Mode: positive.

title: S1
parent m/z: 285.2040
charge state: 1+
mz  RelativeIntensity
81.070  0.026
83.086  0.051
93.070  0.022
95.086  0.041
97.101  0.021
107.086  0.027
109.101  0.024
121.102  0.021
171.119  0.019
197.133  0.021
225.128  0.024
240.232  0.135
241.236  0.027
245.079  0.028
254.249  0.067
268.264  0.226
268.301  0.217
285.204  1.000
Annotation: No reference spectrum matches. No formula scored well. Small ions: 83.086 C6H11+, 81.070 C6H9+. Retention time: 9.5 min.

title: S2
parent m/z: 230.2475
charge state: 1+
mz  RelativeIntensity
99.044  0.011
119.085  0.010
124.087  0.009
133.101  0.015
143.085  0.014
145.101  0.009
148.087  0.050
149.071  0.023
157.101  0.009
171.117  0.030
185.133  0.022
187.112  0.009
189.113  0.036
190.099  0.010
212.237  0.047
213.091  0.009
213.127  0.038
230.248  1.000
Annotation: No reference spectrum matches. No formula scored well. Retention time: 9.5 min.

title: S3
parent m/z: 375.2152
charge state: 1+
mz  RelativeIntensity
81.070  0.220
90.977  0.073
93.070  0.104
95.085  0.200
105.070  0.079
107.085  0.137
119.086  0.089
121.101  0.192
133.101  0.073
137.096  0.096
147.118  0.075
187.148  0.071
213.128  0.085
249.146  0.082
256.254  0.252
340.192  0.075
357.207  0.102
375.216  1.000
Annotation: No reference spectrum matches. No formula scored well. Small ions: 147.118 C11H15+, 137.096 C9H13O+, 133.101 C10H13+, 121.101 C9H13+, 119.086 C9H11+, 107.085 C8H11+, 105.070 C8H9+, 95.085 C7H11+, 93.070 C7H9+, 81.070 C6H9+. Retention time: 9.5 min.

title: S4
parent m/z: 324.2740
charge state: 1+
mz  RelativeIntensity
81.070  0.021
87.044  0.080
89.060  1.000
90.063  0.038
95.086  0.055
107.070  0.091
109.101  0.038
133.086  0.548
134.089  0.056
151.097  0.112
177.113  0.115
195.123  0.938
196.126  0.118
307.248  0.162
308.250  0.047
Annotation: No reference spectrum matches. No formula scored well. Small ions: 107.070 C4H11O3+, 95.086 C7H11+, 89.060 C4H9O2+, 87.044 C4H7O2+. Often a marker: 89.060 (polyethylene glycol unit); isomers are possible. Retention time: 9.5 min.

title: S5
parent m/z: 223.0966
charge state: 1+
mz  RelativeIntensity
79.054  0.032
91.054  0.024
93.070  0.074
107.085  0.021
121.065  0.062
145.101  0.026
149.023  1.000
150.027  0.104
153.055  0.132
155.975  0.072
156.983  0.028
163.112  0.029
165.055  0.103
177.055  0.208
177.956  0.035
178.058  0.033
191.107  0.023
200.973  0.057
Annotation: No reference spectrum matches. No formula scored well. Small ions: 93.070 C7H9+. Retention time: 9.5 min.

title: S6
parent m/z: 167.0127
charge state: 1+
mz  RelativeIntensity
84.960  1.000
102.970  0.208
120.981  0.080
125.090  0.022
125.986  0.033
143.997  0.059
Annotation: Reads as inorganic or metal-containing ion. Retention time: 9.5 min.

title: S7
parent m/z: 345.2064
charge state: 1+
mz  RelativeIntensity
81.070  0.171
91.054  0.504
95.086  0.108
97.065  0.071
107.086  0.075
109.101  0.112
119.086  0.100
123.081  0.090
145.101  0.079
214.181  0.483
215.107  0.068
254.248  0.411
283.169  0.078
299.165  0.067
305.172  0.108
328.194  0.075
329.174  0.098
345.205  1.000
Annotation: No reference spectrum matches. No formula scored well. Small ions: 145.101 C11H13+, 123.081 C8H11O+, 119.086 C9H11+, 109.101 C8H13+, 107.086 C8H11+, 97.065 C6H9O+, 95.086 C7H11+, 91.054 C7H7+, 81.070 C6H9+. Often a marker: 91.054 (benzyl or tropylium); isomers are possible. Retention time: 9.5 min.

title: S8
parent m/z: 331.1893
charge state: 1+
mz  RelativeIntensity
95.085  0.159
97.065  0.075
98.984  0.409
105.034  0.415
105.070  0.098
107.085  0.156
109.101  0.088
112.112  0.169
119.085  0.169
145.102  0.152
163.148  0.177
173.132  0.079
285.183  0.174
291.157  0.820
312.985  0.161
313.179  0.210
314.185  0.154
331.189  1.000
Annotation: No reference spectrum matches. No formula scored well. Small ions: 173.132 C13H17+, 163.148 C12H19+, 145.102 C11H13+, 119.085 C9H11+, 112.112 C7H14N+, 109.101 C8H13+, 107.085 C8H11+, 105.070 C8H9+, 95.085 C7H11+. Retention time: 9.5 min.

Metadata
Source given for the study: environmental samples
MS platform: Q Exactive
Preparation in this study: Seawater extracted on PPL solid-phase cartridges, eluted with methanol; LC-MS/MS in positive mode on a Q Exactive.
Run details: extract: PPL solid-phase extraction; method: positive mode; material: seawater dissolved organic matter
Study: Marine DOM Hawaii K-Bay Survey
Repository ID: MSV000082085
